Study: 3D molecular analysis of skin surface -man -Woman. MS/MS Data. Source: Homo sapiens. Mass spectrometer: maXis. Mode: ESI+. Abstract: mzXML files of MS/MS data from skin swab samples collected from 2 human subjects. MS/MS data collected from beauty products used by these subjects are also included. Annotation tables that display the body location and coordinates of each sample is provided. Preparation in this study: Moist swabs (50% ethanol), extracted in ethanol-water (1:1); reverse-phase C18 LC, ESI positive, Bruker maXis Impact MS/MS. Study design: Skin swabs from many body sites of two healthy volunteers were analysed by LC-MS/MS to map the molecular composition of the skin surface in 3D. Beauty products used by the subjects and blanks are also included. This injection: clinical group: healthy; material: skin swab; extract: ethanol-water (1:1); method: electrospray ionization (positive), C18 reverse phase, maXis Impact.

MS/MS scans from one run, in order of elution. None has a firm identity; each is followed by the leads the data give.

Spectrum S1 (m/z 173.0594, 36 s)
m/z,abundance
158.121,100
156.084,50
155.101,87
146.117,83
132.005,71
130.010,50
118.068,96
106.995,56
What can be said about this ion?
Best ion formula, uncertain: C11H9O2+. Some main peaks are unassigned, so the spectrum may be mixed.

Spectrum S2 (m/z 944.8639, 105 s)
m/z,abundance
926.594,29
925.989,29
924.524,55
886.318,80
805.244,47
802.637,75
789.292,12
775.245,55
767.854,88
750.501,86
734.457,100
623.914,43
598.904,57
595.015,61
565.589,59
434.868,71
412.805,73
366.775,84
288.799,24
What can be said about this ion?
Best ion formula, uncertain: C60H114NO6+. Some main peaks are unassigned, so the spectrum may be mixed.

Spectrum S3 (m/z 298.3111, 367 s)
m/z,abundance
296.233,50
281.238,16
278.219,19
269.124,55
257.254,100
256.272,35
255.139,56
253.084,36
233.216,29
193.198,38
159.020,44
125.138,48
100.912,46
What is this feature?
Best ion formula, uncertain: C19H40NO+. Some main peaks are unassigned, so the spectrum may be mixed.

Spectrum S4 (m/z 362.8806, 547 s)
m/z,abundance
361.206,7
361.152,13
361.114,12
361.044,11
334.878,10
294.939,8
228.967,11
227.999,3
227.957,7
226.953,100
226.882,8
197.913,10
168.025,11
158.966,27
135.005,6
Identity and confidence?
Likely inorganic or metal-containing ion. (p = 0.65)

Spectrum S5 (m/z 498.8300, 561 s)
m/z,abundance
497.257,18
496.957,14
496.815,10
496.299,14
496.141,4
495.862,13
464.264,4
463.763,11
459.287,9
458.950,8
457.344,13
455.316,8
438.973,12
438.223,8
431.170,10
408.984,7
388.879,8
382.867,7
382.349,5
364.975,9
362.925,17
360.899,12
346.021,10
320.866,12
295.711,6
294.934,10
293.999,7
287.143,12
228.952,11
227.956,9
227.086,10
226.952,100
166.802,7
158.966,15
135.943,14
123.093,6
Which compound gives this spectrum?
Likely inorganic or metal-containing ion. (p = 0.65)
